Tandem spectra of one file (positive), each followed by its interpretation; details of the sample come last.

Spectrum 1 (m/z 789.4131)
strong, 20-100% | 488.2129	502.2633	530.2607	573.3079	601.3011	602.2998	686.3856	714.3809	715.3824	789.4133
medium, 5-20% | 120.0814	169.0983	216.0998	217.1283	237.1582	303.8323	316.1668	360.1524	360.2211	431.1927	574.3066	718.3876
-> Precursor loses C2H5NO2 to 714.3809. Fragments with one fitting formula: 120.0814 C8H10N+. Formula: undetermined. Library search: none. tR 4.1 min.

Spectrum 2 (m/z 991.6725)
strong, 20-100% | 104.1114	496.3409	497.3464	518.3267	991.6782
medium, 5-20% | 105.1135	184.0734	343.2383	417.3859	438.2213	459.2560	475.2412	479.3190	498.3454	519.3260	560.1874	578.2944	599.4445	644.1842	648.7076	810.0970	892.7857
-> Best ion formula, uncertain: C48H101N2O14P2+. This ion alone may not settle the call. tR 6.8 min.
Peaks: 184.0734 C5H15NO4P+; 991.6782 precursor

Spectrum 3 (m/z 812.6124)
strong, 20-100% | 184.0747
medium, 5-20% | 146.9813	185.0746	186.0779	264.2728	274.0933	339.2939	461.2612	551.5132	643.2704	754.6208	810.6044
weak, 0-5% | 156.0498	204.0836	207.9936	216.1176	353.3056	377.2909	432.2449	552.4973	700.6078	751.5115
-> Probably PC 38:3, C46H86NO8P, as [M+H]+. tR 8.3 min.
Peaks: 353.3056 C22H41O3+; 552.4973 C34H66NO4+

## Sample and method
Organism listed for the study: Homo sapiens
Acquired on: maXis
Preparation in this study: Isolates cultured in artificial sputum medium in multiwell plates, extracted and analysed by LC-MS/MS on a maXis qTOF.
Medium: artificial sputum medium
Material: culture
Project: CF Strains ASM Media
Tags: Cystic Fibrosis, isolates, pathogen
MassIVE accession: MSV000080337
